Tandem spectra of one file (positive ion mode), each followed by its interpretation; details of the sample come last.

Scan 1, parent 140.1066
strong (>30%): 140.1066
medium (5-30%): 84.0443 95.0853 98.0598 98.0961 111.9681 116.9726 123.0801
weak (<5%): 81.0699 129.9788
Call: Likely formula C8H13NO ([M+H]+, ion C8H14NO+). (p = 0.84). tR 150 s.
Peak assignments: 140.1066 = C8H14NO+ precursor | 123.0801 = C8H11O+ (loss of NH3) | 98.0961 = C6H12N+ (loss of C2H2O) | 98.0598 = C5H8NO+ (loss of C3H6) | 95.0853 = C7H11+ (loss of CH3NO) | 84.0443 = C4H6NO+ (loss of C4H8) | 81.0699 = C6H9+ (loss of C2H5NO)
Ranked candidates for C8H13NO [M+H]+: 18% 3-butyl-1,2-dihydropyrrol-5-one, CCCCC1=CC(=O)NC1 | 10% 5-butyl-1,3-dihydropyrrol-2-one, CCCCC1=CCC(=O)N1 | 8% 4-butyl-1,2-dihydropyrrol-5-one, CCCCC1=CCNC1=O | 64% not listed

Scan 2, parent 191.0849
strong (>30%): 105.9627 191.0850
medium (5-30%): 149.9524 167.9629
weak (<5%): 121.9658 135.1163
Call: Likely inorganic or metal-containing ion. (p = 0.80). tR 306 s.

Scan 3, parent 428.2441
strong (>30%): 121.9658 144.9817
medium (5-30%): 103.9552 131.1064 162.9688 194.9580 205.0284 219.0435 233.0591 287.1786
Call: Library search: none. Formula candidates: C22H38NO5S+, score 0.17. tR 431 s.

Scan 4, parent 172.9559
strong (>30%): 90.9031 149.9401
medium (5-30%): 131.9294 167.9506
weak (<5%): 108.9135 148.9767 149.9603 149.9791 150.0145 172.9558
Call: Likely inorganic or metal-containing ion. (p = 0.80). tR 593 s.

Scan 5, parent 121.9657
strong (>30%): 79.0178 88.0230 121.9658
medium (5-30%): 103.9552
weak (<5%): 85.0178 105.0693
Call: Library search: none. No confident formula. Mass differences fit H2O to 103.9552. tR 594 s.

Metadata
Sample origin: Homo sapiens
Acquired on: Q Exactive
Study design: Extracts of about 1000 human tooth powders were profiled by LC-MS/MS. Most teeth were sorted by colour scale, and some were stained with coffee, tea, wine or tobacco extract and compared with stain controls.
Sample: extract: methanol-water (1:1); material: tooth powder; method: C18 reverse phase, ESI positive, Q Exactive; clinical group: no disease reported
Dataset: phase2 1000 teeth
